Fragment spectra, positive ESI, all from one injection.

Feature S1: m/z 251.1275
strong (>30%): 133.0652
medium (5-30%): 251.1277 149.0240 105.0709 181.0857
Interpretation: Likely formula C14H18O4 ([M+H]+, ion C14H19O4+). Likely class: Benzene and substituted derivatives. Retention 55 s.
Peak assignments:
105.0709 C8H9+
133.0652 C9H9O+
149.0240 C8H5O3+
181.0857 C10H13O3+ (loss of C4H6O)
251.1277 C14H19O4+ precursor

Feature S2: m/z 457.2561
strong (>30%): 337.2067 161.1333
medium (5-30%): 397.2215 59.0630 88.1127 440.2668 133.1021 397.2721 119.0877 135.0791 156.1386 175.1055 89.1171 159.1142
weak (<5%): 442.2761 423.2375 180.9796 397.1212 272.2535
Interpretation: Tentative composition C27H37O6+. This ion alone may not settle the call. Retention 61 s.

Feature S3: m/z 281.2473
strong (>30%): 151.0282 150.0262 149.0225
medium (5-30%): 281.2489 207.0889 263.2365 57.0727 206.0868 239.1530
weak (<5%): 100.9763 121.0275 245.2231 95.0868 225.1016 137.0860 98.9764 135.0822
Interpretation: Tentative composition C18H33O2+. This scan alone may not settle the call. Some main peaks are unassigned, so the spectrum may be mixed. Retention 63 s.

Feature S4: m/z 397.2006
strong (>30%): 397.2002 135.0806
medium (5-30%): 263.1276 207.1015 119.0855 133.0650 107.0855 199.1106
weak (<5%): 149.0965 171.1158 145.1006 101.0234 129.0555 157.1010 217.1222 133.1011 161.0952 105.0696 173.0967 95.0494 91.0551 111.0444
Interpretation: Tentative composition C24H29O5+. Retention 64 s.
Peak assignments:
91.0551 C7H7+
95.0494 C6H7O+
101.0234 C4H5O3+
105.0696 C8H9+
107.0855 C8H11+
111.0444 C6H7O2+
119.0855 C9H11+
129.0555 C6H9O3+
133.0650 C9H9O+
133.1011 C10H13+
135.0806 C9H11O+
145.1006 C11H13+
149.0965 C10H13O+
157.1010 C12H13+
173.0967 C12H13O+
207.1015 C12H15O3+
217.1222 C14H17O2+
263.1276 C15H19O4+
397.2002 C24H29O5+ precursor
Ranked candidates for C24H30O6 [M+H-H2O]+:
Dimethyldibenzylidene sorbitol, Cc1ccc(C2OC3COC(c4ccc(C)c(C)c4)OC3C(C(O)CO)O2)cc1C 10%
Cc1cc(C)cc(C2OC3COC(c4cc(C)cc(C)c4)OC3C(C(O)CO)O2)c1 3%
not listed 87%

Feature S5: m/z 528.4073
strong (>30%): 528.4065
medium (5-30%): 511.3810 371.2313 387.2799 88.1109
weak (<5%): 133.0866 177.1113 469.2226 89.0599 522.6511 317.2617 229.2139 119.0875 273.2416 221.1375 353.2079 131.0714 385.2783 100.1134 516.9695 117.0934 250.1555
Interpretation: Mass differences fit NH3 to 511.3810. Low-mass fragments fit 133.0866 C6H13O3+, 131.0714 C6H11O3+, 89.0599 C4H9O2+. Often a marker: 133.0866 (polyethylene glycol unit); isomers are possible. Retention 67 s.

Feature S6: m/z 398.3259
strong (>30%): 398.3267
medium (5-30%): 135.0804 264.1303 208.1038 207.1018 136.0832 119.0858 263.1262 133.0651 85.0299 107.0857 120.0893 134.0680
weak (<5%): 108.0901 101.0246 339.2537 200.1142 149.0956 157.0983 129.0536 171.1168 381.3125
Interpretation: Tentative composition C23H44NO4+. Retention 68 s.

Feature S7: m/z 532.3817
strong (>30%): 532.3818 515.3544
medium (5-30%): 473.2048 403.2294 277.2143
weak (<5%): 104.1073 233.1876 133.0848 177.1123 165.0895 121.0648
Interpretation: Tentative composition C28H54NO8+. This scan alone may not settle the call. Retention 69 s.

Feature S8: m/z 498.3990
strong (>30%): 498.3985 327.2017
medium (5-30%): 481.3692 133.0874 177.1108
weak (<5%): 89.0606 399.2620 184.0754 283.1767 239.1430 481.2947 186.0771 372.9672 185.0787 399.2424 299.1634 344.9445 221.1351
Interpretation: Tentative composition C25H56NO8+. This scan alone may not settle the call. Retention 75 s.

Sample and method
Organism: Rattus norvegicus
This injection: method: RP LC-QTOF; material: plasma; treatment: untrained control; strain: high capacity runner (HCR); sex: Male; time: 4 week of age
Project: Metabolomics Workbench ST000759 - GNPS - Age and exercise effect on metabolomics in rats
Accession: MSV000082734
